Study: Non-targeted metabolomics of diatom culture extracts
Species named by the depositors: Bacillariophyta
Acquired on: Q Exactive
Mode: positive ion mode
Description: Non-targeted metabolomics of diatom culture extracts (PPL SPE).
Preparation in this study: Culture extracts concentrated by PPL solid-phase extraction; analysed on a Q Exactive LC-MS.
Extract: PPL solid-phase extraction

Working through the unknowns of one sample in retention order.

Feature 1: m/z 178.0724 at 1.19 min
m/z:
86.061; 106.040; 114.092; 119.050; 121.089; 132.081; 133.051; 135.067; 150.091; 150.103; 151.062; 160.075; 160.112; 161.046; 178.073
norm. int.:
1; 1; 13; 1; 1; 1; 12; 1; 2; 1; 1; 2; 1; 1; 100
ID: Mass differences fit CH3NO to 133.051. Peaks explained: 151.062 C6H7N4O+, 133.051 C6H5N4+, 106.040 C5H4N3+. Tentative composition C7H8N5O+.

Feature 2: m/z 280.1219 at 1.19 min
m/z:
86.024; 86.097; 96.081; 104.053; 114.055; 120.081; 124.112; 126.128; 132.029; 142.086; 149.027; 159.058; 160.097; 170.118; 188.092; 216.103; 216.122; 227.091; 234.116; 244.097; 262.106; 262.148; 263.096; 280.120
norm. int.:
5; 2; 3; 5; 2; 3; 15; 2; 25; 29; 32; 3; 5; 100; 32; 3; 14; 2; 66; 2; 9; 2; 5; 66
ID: Mass differences fit CH2O2 to 234.116. Candidate ion formulas, none certain: C11H22NO5S+ (score 0.80, explains 69%). If right, neutral C11H21NO5S, [M+H]+. If C11H22NO5S+: assigned ions: 234.116 C10H20NO3S+, 188.092 C8H14NO4+, 170.118 C9H16NO2+, 149.027 C5H9O3S+. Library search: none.

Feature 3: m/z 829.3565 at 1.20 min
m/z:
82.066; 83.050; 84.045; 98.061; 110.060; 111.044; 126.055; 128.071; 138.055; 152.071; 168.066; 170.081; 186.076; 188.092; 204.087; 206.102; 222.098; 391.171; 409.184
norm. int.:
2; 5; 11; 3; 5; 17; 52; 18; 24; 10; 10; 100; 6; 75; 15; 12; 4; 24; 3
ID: Small ions: 170.081 C8H12NO3+, 168.066 C8H10NO3+, 152.071 C8H10NO2+, 138.055 C7H8NO2+, 128.071 C6H10NO2+, 126.055 C6H8NO2+, 111.044 C6H7O2+, 110.060 C6H8NO+. No confident formula. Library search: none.

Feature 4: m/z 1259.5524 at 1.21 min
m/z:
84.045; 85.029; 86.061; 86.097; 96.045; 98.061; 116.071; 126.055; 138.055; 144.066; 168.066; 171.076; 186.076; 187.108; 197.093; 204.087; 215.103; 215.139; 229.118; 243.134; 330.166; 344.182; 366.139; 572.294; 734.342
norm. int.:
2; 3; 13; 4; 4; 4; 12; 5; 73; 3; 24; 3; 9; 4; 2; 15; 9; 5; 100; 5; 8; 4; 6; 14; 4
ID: Small ions: 168.066 C8H10NO3+, 138.055 C7H8NO2+, 126.055 C6H8NO2+, 116.071 C5H10NO2+. No confident formula. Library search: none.

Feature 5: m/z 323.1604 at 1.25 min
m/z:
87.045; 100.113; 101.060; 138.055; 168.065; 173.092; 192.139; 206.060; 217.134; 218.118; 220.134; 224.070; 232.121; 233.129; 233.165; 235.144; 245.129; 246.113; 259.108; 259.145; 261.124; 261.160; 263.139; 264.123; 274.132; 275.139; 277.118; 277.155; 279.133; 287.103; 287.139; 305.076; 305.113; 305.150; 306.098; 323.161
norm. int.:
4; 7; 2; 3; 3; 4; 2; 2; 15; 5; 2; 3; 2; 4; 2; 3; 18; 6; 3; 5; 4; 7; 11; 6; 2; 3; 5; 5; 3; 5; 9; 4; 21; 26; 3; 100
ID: Mass differences fit H2O to 305.150, 2 H2O to 287.139, C2H6O to 277.118, C2H4O2 to 263.139. Peaks explained: 305.150 C16H21N2O4+, 263.139 C14H19N2O3+, 245.129 C14H17N2O2+, 217.134 C13H17N2O+. Tentative composition C16H23N2O5+. Confidence 0.84.

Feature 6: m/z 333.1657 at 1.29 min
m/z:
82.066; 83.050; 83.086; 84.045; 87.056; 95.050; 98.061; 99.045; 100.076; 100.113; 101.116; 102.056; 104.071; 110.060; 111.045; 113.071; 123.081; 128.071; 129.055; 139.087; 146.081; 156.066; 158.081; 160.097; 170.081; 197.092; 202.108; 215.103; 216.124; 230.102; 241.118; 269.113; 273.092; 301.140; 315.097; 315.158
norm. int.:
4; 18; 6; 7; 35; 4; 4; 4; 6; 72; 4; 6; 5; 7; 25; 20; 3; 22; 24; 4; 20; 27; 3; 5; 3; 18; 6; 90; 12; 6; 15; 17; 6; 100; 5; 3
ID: Mass differences fit CH4O to 301.140. Ion C14H25N2O7+, likely [M+H]+ of C14H24N2O7; structure open. Confidence 0.77.

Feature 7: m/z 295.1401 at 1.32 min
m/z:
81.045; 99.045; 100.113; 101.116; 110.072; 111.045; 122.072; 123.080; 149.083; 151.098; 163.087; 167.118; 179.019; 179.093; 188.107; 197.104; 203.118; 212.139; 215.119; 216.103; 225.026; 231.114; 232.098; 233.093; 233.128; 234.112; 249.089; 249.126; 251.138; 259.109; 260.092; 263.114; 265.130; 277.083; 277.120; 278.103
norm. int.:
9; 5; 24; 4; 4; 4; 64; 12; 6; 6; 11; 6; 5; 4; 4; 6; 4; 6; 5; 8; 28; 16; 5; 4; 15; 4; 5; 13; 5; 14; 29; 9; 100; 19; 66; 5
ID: Mass differences fit CH2O to 265.130. Small ions: 167.118 C9H15N2O+, 122.072 C6H8N3+. No confident formula. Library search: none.

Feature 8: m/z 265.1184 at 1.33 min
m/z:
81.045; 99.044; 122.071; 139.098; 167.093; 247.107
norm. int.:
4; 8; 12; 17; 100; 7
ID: Tentative composition C13H17N2O4+. This spectrum alone may not be enough to confirm it.

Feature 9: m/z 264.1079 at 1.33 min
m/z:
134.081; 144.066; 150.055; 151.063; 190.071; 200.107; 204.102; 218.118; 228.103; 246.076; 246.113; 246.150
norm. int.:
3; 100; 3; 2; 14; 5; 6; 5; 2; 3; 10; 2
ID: Peaks explained: 190.071 C7H12NO5+, 144.066 C6H10NO3+. Ion C10H18NO7+, likely [M+H]+ of C10H17NO7; structure open. Confidence 0.77.
Candidates for C10H17NO7 [M+H]+, with the chance of each: CC(O)C(NC(CCCC(=O)O)C(=O)O)C(=O)O: 0.10; 2-acetamido-5-(2,3-dihydroxypropoxy)-5-oxopentanoic acid, CC(=O)NC(CCC(=O)OCC(O)CO)C(=O)O: 0.08; other: 0.82

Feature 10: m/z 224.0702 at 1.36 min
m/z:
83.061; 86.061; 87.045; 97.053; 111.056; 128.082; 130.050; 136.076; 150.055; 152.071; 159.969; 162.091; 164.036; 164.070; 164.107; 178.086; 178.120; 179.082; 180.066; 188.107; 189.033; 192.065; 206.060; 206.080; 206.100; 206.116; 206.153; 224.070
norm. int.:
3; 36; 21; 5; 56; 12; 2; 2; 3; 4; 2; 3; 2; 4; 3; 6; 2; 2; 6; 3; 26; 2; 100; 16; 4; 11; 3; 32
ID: Mass differences fit H2O to 206.060, H2O + NH3 to 189.033. Small ions: 128.082 C5H10N3O+. No confident formula. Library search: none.

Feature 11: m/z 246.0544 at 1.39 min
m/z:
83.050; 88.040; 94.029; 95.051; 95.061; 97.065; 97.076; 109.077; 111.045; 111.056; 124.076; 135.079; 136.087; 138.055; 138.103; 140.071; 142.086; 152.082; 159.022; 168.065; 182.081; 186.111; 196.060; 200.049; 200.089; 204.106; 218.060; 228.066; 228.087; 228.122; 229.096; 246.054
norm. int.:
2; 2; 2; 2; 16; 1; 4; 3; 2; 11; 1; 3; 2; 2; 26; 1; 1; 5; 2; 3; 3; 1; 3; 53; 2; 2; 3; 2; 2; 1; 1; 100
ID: Mass differences fit CH2O2 to 200.049. Tentative composition C8H12N3O4S+. A better scan would help confirm this. Confidence 0.88.

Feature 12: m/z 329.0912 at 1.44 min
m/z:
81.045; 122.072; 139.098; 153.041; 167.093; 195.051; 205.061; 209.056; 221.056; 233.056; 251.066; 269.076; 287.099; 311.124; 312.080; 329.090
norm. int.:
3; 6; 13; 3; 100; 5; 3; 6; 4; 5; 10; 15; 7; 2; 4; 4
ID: Small ions: 167.093 C7H11N4O+, 139.098 C6H11N4+, 122.072 C6H8N3+. Candidate ion formulas, none certain: C12H17N4O5S+ (score 0.25, explains 69%). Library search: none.

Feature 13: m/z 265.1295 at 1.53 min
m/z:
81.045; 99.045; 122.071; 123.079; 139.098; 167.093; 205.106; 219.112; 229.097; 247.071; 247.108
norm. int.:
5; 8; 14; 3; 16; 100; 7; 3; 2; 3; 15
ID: Candidate ion formulas, none certain: C12H17N4O3+ (score 0.71, explains 64%). If C12H17N4O3+: fragments: 167.093 C7H11N4O+, 139.098 C6H11N4+. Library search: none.

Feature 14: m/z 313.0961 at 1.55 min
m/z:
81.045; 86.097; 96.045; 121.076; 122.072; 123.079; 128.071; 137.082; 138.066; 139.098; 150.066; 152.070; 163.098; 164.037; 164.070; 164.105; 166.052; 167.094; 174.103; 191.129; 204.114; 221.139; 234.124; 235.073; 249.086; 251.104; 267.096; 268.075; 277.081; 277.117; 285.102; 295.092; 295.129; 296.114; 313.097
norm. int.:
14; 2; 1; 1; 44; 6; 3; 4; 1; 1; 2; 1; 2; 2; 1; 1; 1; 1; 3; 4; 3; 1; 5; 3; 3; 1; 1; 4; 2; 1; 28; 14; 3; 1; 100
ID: Mass differences fit CO to 285.102, CH3NO to 268.075. Small ions: 174.103 C10H12N3+, 137.082 C6H9N4+, 128.071 C6H10NO2+, 122.072 C6H8N3+. No confident formula. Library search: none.

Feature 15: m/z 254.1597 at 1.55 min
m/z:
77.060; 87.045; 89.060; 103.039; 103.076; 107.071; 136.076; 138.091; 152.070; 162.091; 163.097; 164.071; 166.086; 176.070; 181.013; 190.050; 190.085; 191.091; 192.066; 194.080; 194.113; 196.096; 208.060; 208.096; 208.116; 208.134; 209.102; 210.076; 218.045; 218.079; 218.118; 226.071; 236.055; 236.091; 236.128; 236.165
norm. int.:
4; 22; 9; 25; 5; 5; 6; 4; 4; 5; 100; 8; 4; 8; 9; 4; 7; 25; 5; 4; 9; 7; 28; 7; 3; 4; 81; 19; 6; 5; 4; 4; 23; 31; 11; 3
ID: Mass differences fit C2H7N to 209.102, C3H9NO2 to 163.097. Fragment formulas: 209.102 C8H17O6+, 191.091 C8H15O5+, 163.097 C7H15O4+, 103.039 C4H7O3+, 89.060 C4H9O2+, 87.045 C4H7O2+. Ion C10H24NO6+, likely [M+NH4]+ of C10H20O6; structure open. Confidence 0.77.

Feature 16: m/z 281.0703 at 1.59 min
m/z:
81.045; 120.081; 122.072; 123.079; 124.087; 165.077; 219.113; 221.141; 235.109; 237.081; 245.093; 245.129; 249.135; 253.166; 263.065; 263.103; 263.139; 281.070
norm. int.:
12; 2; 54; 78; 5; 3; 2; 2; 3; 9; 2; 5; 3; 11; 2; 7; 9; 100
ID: Mass differences fit CO2 to 237.081. Main product ions: 237.081 C10H13N4OS+, 124.087 C6H10N3+, 122.072 C6H8N3+, 81.045 C4H5N2+. Tentative composition C11H13N4O3S+. Confidence 0.90.
